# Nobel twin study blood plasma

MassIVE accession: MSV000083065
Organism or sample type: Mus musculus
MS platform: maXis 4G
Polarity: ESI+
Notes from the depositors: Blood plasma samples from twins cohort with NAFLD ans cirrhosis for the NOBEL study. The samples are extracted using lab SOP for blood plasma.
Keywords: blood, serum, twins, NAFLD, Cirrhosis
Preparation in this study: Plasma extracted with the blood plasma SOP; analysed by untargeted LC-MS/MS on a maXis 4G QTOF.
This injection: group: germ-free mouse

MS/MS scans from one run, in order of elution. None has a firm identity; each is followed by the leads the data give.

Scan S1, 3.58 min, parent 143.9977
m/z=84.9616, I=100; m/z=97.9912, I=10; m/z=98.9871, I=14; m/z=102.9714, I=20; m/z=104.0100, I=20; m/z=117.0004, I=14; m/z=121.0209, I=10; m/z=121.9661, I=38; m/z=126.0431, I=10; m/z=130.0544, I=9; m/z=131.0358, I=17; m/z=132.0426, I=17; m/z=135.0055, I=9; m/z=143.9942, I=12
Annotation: Likely inorganic or metal-containing ion. A better scan would help confirm this.

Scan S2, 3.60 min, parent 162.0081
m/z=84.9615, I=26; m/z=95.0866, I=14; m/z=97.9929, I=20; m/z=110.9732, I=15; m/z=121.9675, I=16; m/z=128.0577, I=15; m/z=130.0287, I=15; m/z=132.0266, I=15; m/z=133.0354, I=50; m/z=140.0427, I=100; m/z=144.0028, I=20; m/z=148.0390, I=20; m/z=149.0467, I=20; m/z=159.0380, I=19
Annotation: Precursor loses CH2O2 + H2O to 97.9929. Formula: undetermined. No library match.

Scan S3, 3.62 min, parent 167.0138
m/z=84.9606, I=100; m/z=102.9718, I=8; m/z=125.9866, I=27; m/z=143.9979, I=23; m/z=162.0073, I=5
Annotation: Likely inorganic or metal-containing ion.

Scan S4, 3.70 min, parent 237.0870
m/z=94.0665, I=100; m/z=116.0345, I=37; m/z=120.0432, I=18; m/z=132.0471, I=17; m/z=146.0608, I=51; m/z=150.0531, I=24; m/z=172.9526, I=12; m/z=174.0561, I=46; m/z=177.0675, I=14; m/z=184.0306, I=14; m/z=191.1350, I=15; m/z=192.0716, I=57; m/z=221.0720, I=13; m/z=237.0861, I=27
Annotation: C11H13N2O4+; most likely C11H12N2O4 as [M+H]+. No structure assigned.

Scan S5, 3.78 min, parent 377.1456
m/z=139.0492, I=7; m/z=172.0862, I=12; m/z=198.0650, I=10 (C8H10N2O4+•); m/z=200.0840, I=15 (C13H12O2+•); m/z=214.0985, I=18 (C12H12N3O+); m/z=243.0875, I=64; m/z=246.0215, I=9; m/z=273.1169, I=8; m/z=297.1102, I=8 (C13H17N2O6+ (loss of C4H4N2)); m/z=329.1191, I=11; m/z=331.1041, I=8 (C15H15N4O5+ (loss of C2H6O)); m/z=337.1892, I=7; m/z=346.1422, I=17; m/z=377.1458, I=100 (precursor)
Annotation: Tentatively Riboflavin, Cc1cc2nc3c(=O)[nH]c(=O)nc-3n(CC(O)C(O)C(O)CO)c2cc1C (C17H20N4O6, [M+H]+). Class: Pteridines and derivatives.
Chance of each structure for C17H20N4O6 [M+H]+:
Riboflavin, Cc1cc2nc3c(=O)[nH]c(=O)nc-3n(CC(O)C(O)C(O)CO)c2cc1C (56%)
Cc1ccc2c(nc3c(=O)[nH]c(=O)nc-3n2CC(O)C(O)C(O)CO)c1C (13%)
other (31%)

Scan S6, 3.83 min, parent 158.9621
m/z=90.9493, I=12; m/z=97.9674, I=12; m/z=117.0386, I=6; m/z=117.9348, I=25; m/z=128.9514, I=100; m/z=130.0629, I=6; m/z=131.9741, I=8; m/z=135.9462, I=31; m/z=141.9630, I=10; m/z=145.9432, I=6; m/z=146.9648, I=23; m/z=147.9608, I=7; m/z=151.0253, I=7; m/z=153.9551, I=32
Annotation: Likely inorganic or metal-containing ion.

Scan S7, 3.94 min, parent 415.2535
m/z=89.0608, I=100 (C4H9O2+ (*CCOCCO)); m/z=90.0662, I=13; m/z=109.0722, I=15; m/z=133.0865, I=79 (C6H13O3+ (*CCOCCOCCO)); m/z=177.1129, I=50 (C8H17O4+ (*CCOCCOCCOCCO)); m/z=184.0719, I=15; m/z=191.0423, I=13; m/z=195.1294, I=14; m/z=246.0719, I=14; m/z=314.1185, I=13; m/z=331.2177, I=12; m/z=371.2327, I=12; m/z=397.2377, I=15; m/z=415.2545, I=41 (precursor)
Annotation: Likely Nonaethylene glycol, OCCOCCOCCOCCOCCOCCOCCOCCOCCO (C18H38O10, [M+H]+). Class: Organooxygen compounds.
Chance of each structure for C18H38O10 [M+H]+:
Nonaethylene glycol, OCCOCCOCCOCCOCCOCCOCCOCCOCCO (79%)
COCOCOCCCOCOCCCOCOCCCOCCOCCO (5%)
OCCOCCOCCOCCOCCOCC(O)CCC(CO)(CO)CO (5%)
OCCOCCOCCOCC(COCCO)COCCOCCOCCO (5%)
other (6%)

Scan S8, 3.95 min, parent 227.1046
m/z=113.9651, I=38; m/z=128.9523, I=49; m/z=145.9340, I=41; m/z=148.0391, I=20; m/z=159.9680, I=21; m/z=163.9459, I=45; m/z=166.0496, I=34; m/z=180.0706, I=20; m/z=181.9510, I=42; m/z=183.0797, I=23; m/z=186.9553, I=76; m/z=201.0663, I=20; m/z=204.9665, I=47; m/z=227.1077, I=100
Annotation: Formula: undetermined. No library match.

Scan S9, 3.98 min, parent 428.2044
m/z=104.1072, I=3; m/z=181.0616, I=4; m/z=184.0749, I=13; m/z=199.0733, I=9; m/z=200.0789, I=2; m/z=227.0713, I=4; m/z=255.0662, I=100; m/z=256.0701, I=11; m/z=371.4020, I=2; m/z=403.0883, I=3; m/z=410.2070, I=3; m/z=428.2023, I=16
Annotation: Formula: undetermined. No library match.

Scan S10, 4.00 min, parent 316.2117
m/z=84.0463, I=16; m/z=102.0914, I=93 (C5H12NO+); m/z=119.0861, I=16 (C9H11+); m/z=123.1166, I=41 (C9H15+); m/z=144.1085, I=11; m/z=149.0600, I=21 (C9H9O2+); m/z=165.0869, I=10; m/z=167.8976, I=10; m/z=233.1729, I=10; m/z=254.1402, I=10 (C13H20NO4+ (loss of C3H10O)); m/z=274.0077, I=13; m/z=285.1558, I=14; m/z=314.1946, I=12; m/z=316.2126, I=100 (precursor)
Annotation: Ion formula probably C16H30NO5+.

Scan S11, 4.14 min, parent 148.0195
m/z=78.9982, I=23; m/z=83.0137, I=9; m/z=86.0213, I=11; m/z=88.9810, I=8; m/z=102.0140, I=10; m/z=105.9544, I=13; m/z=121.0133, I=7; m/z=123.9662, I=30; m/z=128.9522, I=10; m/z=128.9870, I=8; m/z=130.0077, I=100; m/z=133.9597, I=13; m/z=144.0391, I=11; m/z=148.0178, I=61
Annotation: Likely inorganic or metal-containing ion. A better scan would help confirm this.

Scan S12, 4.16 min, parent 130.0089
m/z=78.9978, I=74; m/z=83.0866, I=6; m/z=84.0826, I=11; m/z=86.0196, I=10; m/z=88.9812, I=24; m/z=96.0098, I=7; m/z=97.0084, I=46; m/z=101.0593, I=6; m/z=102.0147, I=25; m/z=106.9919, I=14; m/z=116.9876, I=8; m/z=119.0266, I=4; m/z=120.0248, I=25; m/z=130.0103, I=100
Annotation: Precursor loses CO to 102.0147, CO2 to 86.0196. Formula: undetermined. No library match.

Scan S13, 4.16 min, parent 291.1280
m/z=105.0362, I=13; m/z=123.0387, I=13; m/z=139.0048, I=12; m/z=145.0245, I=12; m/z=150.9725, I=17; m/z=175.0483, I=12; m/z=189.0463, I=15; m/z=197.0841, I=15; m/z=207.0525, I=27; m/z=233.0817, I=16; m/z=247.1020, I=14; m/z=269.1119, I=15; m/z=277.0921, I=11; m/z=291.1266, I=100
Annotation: Formula: undetermined. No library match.

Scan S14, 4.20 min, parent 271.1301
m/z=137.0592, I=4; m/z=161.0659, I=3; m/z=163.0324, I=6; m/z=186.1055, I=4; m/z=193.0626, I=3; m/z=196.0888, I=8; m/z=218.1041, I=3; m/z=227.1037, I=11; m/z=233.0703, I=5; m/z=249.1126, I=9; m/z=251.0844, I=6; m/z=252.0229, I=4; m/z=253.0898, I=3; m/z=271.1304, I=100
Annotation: Ion formula probably C15H20NaO3+. A better scan would help confirm this.

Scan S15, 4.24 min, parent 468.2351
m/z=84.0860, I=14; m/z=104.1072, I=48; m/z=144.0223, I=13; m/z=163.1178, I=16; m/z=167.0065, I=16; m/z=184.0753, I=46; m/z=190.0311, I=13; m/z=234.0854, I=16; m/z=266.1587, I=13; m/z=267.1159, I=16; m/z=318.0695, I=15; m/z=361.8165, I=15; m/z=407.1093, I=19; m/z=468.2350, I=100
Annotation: Low-mass fragments fit 104.1072 C5H14NO+. Formula: undetermined. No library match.

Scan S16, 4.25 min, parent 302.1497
m/z=115.0574, I=9; m/z=116.0699, I=24; m/z=130.0669, I=17; m/z=132.0803, I=54; m/z=144.0780, I=14 (C5H10N3O2+); m/z=159.0925, I=100 (C10H11N2+); m/z=160.0979, I=18; m/z=170.0595, I=16; m/z=194.9394, I=9; m/z=248.1015, I=9; m/z=285.1254, I=99 (C16H17N2O3+ (loss of NH3)); m/z=286.1293, I=12; m/z=300.1311, I=13; m/z=302.1503, I=19 (precursor)
Annotation: [M+H]+ of C16H19N3O3; probably trp-pro, NC(Cc1c[nH]c2ccccc12)C(=O)N1CCCC1C(=O)O or a near isomer. Class: Carboxylic acids and derivatives.
Chance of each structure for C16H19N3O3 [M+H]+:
trp-pro, NC(Cc1c[nH]c2ccccc12)C(=O)N1CCCC1C(=O)O (45%)
NC(Cc1cc2ccccc2[nH]1)C(=O)N1CCCC1C(=O)O (5%)
other (50%)

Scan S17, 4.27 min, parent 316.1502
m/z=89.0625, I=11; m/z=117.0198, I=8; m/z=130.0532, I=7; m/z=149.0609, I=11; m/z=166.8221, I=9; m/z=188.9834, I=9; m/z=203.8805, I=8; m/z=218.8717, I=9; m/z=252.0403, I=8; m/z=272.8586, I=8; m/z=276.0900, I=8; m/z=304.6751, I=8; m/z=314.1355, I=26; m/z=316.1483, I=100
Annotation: Formula: undetermined. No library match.

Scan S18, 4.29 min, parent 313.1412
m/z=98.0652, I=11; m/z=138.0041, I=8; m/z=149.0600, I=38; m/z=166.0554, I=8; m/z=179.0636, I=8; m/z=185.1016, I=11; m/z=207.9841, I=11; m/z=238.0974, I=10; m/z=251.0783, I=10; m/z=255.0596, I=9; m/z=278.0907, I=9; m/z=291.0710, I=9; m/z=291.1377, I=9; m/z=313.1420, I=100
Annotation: Ion formula probably C17H22NaO4+. Another ion of the same compound would help confirm this.

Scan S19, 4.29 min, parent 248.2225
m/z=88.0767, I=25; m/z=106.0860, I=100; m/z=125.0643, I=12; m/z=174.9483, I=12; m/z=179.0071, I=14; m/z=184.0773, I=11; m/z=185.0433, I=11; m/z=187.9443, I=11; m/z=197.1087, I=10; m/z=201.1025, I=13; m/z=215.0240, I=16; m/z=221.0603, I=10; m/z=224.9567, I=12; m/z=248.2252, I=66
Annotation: Low-mass fragments fit 106.0860 C4H12NO2+, 88.0767 C4H10NO+. Formula: undetermined. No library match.

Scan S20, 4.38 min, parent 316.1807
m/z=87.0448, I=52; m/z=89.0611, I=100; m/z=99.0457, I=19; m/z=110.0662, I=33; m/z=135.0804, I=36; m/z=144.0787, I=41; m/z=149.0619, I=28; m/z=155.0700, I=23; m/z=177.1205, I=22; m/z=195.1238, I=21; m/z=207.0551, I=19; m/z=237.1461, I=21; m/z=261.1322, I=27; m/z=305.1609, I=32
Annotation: Low-mass fragments fit 87.0448 C4H7O2+. Formula: undetermined. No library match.

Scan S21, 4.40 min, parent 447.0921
m/z=153.0200, I=2; m/z=215.0689, I=4; m/z=222.0301, I=2; m/z=229.0408, I=3; m/z=236.1032, I=2; m/z=271.0600, I=100 (C15H11O5+); m/z=272.0638, I=25; m/z=273.0888, I=3; m/z=273.1322, I=2; m/z=276.9429, I=2; m/z=350.1024, I=3; m/z=368.6767, I=2; m/z=447.0928, I=18 (precursor)
Annotation: C21H19O11+; most likely C21H18O11 as [M+H]+. No structure assigned. A better scan would help confirm this.
Chance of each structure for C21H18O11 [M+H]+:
O=C(O)C1OC(Oc2cc(O)c3c(=O)c(-c4ccc(O)cc4)coc3c2)C(O)C(O)C1O (15%)
other (85%)

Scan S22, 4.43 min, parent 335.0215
m/z=88.0239, I=4; m/z=107.0497, I=5 (C7H7O+); m/z=128.0655, I=4; m/z=137.0227, I=6; m/z=181.0667, I=10; m/z=182.8877, I=5; m/z=198.1368, I=4; m/z=199.0753, I=15 (C13H11O2+); m/z=227.0722, I=6 (C14H11O3+); m/z=255.0657, I=100 (C15H11O4+ (loss of SO3)); m/z=256.0681, I=14; m/z=270.1898, I=4; m/z=316.1148, I=5; m/z=335.0220, I=43 (precursor)
Annotation: C15H11O7S+; most likely C15H10O7S as [M+H]+. No structure assigned.
Chance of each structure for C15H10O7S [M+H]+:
Daidzein 4'-sulfate, O=c1c(-c2ccc(OS(=O)(=O)O)cc2)coc2cc(O)ccc12 (14%)
[3-(4-hydroxyphenyl)-4-oxochromen-7-yl] hydrogen sulfate, O=c1c(-c2ccc(O)cc2)coc2cc(OS(=O)(=O)O)ccc12 (6%)
other (80%)

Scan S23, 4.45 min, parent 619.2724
m/z=184.0492, I=6; m/z=318.1218, I=5; m/z=321.1312, I=100 (C12H21N2O8+); m/z=322.1349, I=18; m/z=323.1368, I=2
Annotation: Ion formula probably C33H39N4O8+. Another ion of the same compound would help confirm this.

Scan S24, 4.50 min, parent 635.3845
m/z=87.0443, I=14 (C4H7O2+); m/z=89.0606, I=92 (C4H9O2+); m/z=131.0716, I=9 (C6H11O3+); m/z=133.0865, I=100 (C6H13O3+); m/z=134.0900, I=8; m/z=175.0983, I=14; m/z=177.1129, I=61 (C8H17O4+); m/z=221.1384, I=25 (C10H21O5+); m/z=265.1657, I=9 (C12H25O6+); m/z=309.1938, I=5 (C14H29O7+); m/z=327.2015, I=7 (C14H31O8+); m/z=353.2180, I=7 (C16H33O8+); m/z=591.3562, I=7; m/z=635.3848, I=79 (precursor)
Annotation: Tentatively HO-PEG14-OH, OCCOCCOCCOCCOCCOCCOCCOCCOCCOCCOCCOCCOCCOCCO (C28H58O15, [M+H]+). Class: Organooxygen compounds.
Chance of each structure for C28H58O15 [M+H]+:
HO-PEG14-OH, OCCOCCOCCOCCOCCOCCOCCOCCOCCOCCOCCOCCOCCOCCO (67%)
other (33%)

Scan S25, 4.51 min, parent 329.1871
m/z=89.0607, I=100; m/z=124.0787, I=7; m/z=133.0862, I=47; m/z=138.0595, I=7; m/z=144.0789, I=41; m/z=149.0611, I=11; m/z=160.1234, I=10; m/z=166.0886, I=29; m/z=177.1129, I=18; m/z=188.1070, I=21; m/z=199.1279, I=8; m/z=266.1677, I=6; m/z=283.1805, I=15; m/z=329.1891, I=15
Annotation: Low-mass fragments fit 89.0607 C4H9O2+. Formula: undetermined. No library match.

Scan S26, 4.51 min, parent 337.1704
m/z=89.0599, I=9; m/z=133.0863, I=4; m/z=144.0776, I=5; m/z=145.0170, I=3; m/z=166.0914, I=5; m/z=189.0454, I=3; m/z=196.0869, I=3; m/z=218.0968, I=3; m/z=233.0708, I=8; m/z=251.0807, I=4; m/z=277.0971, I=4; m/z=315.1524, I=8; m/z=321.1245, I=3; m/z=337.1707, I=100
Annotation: Low-mass fragments fit 89.0599 C4H9O2+. Formula: undetermined. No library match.

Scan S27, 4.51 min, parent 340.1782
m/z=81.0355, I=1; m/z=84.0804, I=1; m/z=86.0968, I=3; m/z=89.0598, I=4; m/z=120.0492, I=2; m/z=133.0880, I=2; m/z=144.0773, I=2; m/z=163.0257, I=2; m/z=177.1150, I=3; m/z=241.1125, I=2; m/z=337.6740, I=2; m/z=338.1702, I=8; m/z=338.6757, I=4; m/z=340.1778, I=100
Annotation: Low-mass fragments fit 144.0773 C5H10N3O2+, 89.0598 C4H9O2+, 86.0968 C5H12N+, 84.0804 C5H10N+. Formula: undetermined. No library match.

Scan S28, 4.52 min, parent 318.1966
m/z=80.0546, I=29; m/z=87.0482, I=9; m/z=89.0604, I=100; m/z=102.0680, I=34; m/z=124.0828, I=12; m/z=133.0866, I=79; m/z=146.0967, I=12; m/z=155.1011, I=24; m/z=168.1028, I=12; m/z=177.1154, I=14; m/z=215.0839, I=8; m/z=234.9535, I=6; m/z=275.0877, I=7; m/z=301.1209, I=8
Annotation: Low-mass fragments fit 146.0967 C10H12N+, 89.0604 C4H9O2+. Formula: undetermined. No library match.

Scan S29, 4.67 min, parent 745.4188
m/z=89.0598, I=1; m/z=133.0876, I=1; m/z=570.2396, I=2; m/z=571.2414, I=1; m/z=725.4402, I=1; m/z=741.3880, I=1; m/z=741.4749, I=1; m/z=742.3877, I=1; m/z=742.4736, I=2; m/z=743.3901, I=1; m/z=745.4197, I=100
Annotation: Ion formula probably C32H66NaO17+. A better scan would help confirm this.
